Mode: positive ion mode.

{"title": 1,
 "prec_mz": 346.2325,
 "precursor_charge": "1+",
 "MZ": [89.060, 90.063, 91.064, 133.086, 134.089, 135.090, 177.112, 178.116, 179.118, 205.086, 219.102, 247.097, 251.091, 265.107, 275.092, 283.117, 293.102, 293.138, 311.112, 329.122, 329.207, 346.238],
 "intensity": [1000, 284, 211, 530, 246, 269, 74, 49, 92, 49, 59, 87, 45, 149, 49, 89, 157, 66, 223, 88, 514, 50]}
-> Neutral losses: NH3 to 329.207. Formula candidates: C16H32N3O5+, score 0.66. Top candidate: [M+H]+ of C16H31N3O5. Under C16H32N3O5+: fragment formulas: 329.207 C16H29N2O5+, 179.118 C10H15N2O+, 177.112 C8H17O4+, 133.086 C6H13O3+, 89.060 C4H9O2+. Observed at 189 s.

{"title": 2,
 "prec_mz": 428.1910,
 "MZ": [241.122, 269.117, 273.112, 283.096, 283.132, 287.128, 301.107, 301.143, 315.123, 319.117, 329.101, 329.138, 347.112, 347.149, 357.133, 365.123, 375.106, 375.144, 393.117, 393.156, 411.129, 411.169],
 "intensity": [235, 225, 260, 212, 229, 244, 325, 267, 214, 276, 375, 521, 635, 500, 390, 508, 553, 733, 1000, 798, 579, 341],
 "assignment": ["", "C17H17O3+", "", "C17H15O4+", "C18H19O3+", "C17H19O4+", "C17H17O5+", "C18H21O4+", "C18H19O5+", "C17H19O6+", "C18H17O6+ loss of C2H13NO3", "C19H21O5+ loss of CH9NO4", "C18H19O7+ loss of C2H11NO2", "C19H23O6+ loss of CH7NO3", "C20H21O6+ loss of H9NO3", "C18H21O8+ loss of C2H9NO", "", "C20H23O7+ loss of 2 H2O + NH3", "", "C20H25O8+ loss of H2O + NH3", "", ""]}
-> Ion C20H30NO9+, likely [M+NH4]+ of C20H26O9; structure open. (p = 0.96). Observed at 226 s.

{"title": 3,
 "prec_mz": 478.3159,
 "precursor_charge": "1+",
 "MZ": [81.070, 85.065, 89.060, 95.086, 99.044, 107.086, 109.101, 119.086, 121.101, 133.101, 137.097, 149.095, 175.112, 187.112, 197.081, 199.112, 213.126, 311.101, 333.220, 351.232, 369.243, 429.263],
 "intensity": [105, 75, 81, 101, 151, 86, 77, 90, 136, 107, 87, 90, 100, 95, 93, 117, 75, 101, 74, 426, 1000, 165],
 "assignment": ["C6H9+", "C5H9O+", "", "C7H11+", "C5H7O2+", "C8H11+", "C8H13+", "C9H11+", "C9H13+", "C10H13+", "C9H13O+", "C10H13O+", "C12H15O+", "C13H15O+", "C10H13O4+", "C14H15O+", "", "", "", "C24H31O2+", "C24H33O3+", "C26H37O5+ loss of CH7NO"]}
-> Ion C27H44NO6+, likely [M+NH4]+ of C27H40O6; structure open. (p = 0.83). Observed at 637 s.

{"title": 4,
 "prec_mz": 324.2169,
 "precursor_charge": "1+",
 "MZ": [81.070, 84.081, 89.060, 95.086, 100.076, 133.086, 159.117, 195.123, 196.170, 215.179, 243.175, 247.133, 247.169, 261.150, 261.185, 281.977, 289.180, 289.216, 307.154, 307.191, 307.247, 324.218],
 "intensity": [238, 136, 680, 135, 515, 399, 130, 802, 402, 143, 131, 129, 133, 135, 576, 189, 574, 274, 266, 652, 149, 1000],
 "assignment": ["C6H9+", "C5H10N+", "", "C7H11+", "C5H10NO+", "", "C12H15+", "", "C12H22NO+", "C16H23+", "C17H23O+ loss of CH7NO3", "C15H19O3+ loss of C3H11NO", "C16H23O2+ loss of C2H7NO2", "", "C17H25O2+ loss of CH5NO2", "", "C18H25O3+ loss of H2O + NH3", "", "", "C18H27O4+ loss of NH3", "", "precursor"]}
-> Tentative composition C18H30NO4+. (p = 0.88). Observed at 565 s.

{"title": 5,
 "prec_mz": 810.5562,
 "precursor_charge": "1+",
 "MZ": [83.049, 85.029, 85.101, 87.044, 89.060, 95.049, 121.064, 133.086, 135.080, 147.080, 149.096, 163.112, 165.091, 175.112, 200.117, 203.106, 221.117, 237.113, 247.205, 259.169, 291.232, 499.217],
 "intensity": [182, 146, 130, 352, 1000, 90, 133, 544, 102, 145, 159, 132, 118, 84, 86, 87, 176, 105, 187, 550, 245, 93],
 "assignment": ["C5H7O+", "C4H5O2+", "C6H13+", "C4H7O2+", "C4H9O2+", "C6H7O+", "C8H9O+", "C6H13O3+", "C9H11O+", "C10H11O+", "C10H13O+", "C11H15O+", "C10H13O2+", "C12H15O+", "", "C13H15O2+", "C13H17O3+", "", "C17H27O+", "C17H23O2+", "C19H31O2+", ""]}
-> Ion C41H80NO14+, likely [M+NH4]+ of C41H76O14; structure open. (p = 0.74). Observed at 628 s.
Ranked candidates for C41H76O14 [M+NH4]+: CCCCCCCCCc1ccc(OCCOCCOCCOCCOCCOCCOCCOCCOCCOCCOCCOCCOCCO)cc1 (38%) | other (62%)

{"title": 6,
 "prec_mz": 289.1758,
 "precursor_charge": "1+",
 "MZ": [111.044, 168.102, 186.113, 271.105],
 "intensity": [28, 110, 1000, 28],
 "assignment": ["", "C9H14NO2+", "C9H16NO3+", ""]}
-> Tentative composition C13H25N2O5+. (p = 0.65). Observed at 64 s.
Ranked candidates for C13H24N2O5 [M+H]+: C[N+](C)(CCCNC(=O)CCCCC(=O)O)CC(=O)[O-] (in silico) (13%) | other (87%)

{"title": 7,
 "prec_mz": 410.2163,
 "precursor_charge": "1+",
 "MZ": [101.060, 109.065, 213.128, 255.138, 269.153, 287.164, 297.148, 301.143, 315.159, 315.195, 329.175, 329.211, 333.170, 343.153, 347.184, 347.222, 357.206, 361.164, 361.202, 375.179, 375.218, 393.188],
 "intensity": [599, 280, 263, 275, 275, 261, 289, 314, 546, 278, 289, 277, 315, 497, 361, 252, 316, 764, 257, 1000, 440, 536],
 "assignment": ["C5H9O2+", "C7H9O+", "C15H17O+", "", "C18H21O2+", "C18H23O3+", "C19H21O3+", "C18H21O4+", "C19H23O4+ loss of C2H9NO3", "C20H27O3+ loss of CH5NO4", "C20H25O4+ loss of CH7NO3", "", "C19H25O5+ loss of C2H7NO2", "C20H23O5+ loss of CH9NO2", "C20H27O5+ loss of CH5NO2", "", "", "C20H25O6+ loss of CH7NO", "", "C21H27O6+ loss of H2O + NH3", "", ""]}
-> Ion C21H32NO7+, likely [M+NH4]+ of C21H28O7; structure open. (p = 0.89). Observed at 550 s.

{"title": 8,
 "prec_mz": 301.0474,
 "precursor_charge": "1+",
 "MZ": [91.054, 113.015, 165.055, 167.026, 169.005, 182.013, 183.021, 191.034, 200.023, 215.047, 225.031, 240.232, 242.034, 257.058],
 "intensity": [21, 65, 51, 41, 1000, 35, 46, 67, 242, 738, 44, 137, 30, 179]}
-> Neutral losses: CO2 to 257.058, C3H2O3 to 215.047, C5H8O4 to 169.005. Formula candidates: C13H14ClO6+, score 0.29. Observed at 498 s.

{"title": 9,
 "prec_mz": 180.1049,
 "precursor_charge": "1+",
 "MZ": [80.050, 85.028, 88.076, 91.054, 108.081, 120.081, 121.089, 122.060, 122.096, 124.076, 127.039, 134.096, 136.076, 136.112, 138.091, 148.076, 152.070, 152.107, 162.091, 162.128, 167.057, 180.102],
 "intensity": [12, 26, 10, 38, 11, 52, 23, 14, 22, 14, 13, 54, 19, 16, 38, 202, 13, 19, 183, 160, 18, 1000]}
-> Fragments with one fitting formula: 88.076 C4H10NO+. Observed at 40 s.

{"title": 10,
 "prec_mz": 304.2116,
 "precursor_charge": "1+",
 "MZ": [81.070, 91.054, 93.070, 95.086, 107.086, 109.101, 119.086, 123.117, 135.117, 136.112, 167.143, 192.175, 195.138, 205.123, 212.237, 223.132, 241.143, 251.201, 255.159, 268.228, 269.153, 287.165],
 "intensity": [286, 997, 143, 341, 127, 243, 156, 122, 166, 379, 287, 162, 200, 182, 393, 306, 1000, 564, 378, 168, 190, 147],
 "assignment": ["C6H9+", "C7H7+", "C7H9+", "C7H11+", "C8H11+", "C8H13+", "C9H11+", "C9H15+", "C10H15+", "", "C11H19O+", "C13H22N+", "C12H19O2+", "C13H17O2+ loss of C2H13NO3", "", "C13H19O3+ loss of C2H11NO2", "C13H21O4+ loss of C2H9NO", "", "C14H23O4+ loss of CH7NO", "", "", ""]}
-> Tentative composition C15H30NO5+. (p = 0.84). Observed at 578 s.

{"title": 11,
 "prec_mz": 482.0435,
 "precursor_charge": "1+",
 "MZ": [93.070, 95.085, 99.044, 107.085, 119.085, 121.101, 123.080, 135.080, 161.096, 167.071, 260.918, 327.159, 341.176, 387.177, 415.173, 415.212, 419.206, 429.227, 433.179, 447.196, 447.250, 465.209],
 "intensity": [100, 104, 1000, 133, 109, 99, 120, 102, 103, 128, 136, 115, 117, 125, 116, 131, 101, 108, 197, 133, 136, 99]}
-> Fragments with one fitting formula: 167.071 C9H11O3+, 135.080 C9H11O+, 123.080 C8H11O+, 121.101 C9H13+, 119.085 C9H11+, 107.085 C8H11+, 99.044 C5H7O2+, 95.085 C7H11+, 93.070 C7H9+. Observed at 535 s.

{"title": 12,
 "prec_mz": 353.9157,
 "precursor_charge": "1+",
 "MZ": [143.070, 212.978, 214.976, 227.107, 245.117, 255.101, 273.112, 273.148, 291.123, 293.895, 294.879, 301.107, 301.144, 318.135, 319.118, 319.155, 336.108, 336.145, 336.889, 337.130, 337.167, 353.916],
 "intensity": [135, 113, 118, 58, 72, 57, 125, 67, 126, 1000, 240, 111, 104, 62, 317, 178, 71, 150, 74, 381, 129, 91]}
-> Neutral losses: C2H4O2 to 293.895. Fragments with one fitting formula: 143.070 C7H11O3+. Observed at 236 s.

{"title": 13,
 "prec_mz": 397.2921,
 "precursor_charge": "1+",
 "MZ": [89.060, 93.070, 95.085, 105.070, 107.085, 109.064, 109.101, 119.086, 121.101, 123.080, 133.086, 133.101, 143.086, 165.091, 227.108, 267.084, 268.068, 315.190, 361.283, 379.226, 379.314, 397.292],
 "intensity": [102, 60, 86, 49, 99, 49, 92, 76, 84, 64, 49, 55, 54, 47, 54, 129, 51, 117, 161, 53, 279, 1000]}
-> Fragments with one fitting formula: 143.086 C11H11+, 133.086 C6H13O3+, 123.080 C8H11O+, 121.101 C9H13+, 119.086 C9H11+, 109.101 C8H13+, 109.064 C7H9O+, 107.085 C8H11+, 105.070 C8H9+, 95.085 C7H11+, 93.070 C7H9+, 89.060 C4H9O2+. Observed at 617 s.

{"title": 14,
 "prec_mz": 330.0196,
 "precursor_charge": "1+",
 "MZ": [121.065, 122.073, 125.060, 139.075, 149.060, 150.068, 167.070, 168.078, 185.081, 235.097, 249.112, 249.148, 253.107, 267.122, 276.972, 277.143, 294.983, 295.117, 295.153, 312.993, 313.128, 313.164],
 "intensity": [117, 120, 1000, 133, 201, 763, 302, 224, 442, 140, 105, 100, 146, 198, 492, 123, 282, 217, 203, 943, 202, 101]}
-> Neutral losses: NH3 to 312.993, H2O + NH3 to 294.983. Fragments with one fitting formula: 125.060 C7H9O2+, 121.065 C8H9O+. Formula candidates: C13H13ClNO5S+, score 0.42; C12H13NO6PS+, score 0.34. Observed at 344 s.

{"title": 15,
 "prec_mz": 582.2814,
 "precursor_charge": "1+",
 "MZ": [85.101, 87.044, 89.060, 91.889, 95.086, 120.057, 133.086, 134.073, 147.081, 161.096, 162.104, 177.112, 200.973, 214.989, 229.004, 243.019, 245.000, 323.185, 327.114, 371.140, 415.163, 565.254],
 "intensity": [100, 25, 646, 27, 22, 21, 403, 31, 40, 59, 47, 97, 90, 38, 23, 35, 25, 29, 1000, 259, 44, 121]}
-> Neutral losses: NH3 to 565.254. Fragments with one fitting formula: 133.086 C6H13O3+, 89.060 C4H9O2+, 85.101 C6H13+. Observed at 647 s.

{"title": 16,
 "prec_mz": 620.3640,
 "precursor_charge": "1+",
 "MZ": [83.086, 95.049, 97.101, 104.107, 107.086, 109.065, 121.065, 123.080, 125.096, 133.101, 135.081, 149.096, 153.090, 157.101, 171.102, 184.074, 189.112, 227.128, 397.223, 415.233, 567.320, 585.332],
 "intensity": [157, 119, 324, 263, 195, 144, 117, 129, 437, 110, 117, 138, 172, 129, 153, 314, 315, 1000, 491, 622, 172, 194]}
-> Formula candidates: C30H54NO12+, score 0.56. Under C30H54NO12+: fragments: 415.233 C21H35O8+, 397.223 C21H33O7+, 227.128 C12H19O4+, 189.112 C9H17O4+, 171.102 C9H15O3+, 157.101 C12H13+, 153.090 C9H13O2+, 149.096 C10H13O+, 135.081 C9H11O+, 133.101 C10H13+, 125.096 C8H13O+, 123.080 C8H11O+, 121.065 C8H9O+, 109.065 C7H9O+, 107.086 C8H11+, 97.101 C7H13+, 95.049 C6H7O+, 83.086 C6H11+. Observed at 570 s.

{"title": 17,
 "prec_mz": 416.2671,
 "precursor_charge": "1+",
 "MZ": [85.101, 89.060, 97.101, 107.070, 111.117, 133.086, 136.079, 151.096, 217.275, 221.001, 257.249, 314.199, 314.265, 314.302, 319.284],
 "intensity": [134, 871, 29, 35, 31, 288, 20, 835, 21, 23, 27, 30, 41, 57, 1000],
 "assignment": ["C6H13+", "C4H9O2+", "", "", "", "C6H13O3+", "", "C6H15O4+", "", "", "", "", "", "", "C18H39O4+ loss of H3NO3S"]}
-> [M+NH4]+ of C18H38O7S; a weak lead is 2-[2-(2-dodecoxyethoxy)ethoxy]ethyl hydrogen sulfate, CCCCCCCCCCCCOCCOCCOCCOS(=O)(=O)O or something close to it. Class: Organic sulfuric acids and derivatives. (p = 0.70). Observed at 725 s.
Ranked candidates for C18H38O7S [M+NH4]+: 2-[2-(2-dodecoxyethoxy)ethoxy]ethyl hydrogen sulfate, CCCCCCCCCCCCOCCOCCOCCOS(=O)(=O)O (70%) | other (30%)

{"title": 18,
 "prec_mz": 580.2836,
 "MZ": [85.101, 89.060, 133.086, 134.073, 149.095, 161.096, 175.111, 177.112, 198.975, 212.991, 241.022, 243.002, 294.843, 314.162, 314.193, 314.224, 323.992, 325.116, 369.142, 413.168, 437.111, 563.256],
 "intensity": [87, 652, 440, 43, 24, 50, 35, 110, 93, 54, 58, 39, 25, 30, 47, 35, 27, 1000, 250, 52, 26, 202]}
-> Fragments with one fitting formula: 133.086 C6H13O3+, 89.060 C4H9O2+, 85.101 C6H13+. Formula candidates: C26H43N3NaO10+, score 0.09. Observed at 647 s.

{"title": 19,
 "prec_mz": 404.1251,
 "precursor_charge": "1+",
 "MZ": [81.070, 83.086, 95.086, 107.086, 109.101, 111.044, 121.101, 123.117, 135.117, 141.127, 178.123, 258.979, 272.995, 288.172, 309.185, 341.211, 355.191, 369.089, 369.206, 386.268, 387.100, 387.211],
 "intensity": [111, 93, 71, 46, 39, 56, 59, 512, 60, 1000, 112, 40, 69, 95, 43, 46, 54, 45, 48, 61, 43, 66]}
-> Formula candidates: C19H19FN3O6+, score 0.58; C21H23ClNO5+, score 0.19. Top candidate: [M+H]+ of C19H18FN3O6. Under C19H19FN3O6+: fragments: 387.100 C19H16FN2O6+, 369.089 C19H14FN2O5+, 178.123 C11H16NO+, 135.117 C10H15+, 123.117 C9H15+, 111.044 C6H7O2+, 107.086 C8H11+, 95.086 C7H11+, 83.086 C6H11+, 81.070 C6H9+. Observed at 611 s.

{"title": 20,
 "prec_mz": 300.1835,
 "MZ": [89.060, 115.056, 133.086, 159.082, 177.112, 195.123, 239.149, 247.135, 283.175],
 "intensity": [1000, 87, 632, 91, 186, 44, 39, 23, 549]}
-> Fragments with one fitting formula: 89.060 C4H9O2+. Observed at 45 s.

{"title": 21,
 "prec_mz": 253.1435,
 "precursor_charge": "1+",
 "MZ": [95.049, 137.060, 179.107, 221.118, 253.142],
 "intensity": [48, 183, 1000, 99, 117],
 "assignment": ["C6H7O+", "C8H9O2+", "C11H15O2+ loss of C3H6O2", "C13H17O3+ loss of CH4O", "precursor"]}
-> Ion C14H21O4+, likely [M+H]+ of C14H20O4; structure open. (p = 0.89). Observed at 570 s.

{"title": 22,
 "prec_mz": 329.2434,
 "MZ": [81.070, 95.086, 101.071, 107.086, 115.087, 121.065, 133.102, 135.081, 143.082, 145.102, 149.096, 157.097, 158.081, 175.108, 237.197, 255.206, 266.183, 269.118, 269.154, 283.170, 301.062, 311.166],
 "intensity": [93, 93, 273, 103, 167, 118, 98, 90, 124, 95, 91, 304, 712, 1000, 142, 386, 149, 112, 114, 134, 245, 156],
 "assignment": ["C6H9+", "C7H11+", "C4H9N2O+", "C8H11+", "C5H11N2O+", "C8H9O+", "C10H13+", "C9H11O+", "C6H11N2O2+", "C11H13+", "C10H13O+", "C7H13N2O2+", "C7H12NO3+", "C7H15N2O3+", "C14H25N2O+ loss of C3H8O3", "C14H27N2O2+ loss of C3H6O2", "", "", "", "", "", ""]}
-> Tentative composition C17H33N2O4+. This spectrum alone may not be enough to confirm it. (p = 0.65). Observed at 531 s.

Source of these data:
Source given for the study: Ocean Environmental Samples
MS platform: Q Exactive
Method: Q Exactive LC-MS
Dataset: 220420 PlumesBlooms EnvMetabOrbi
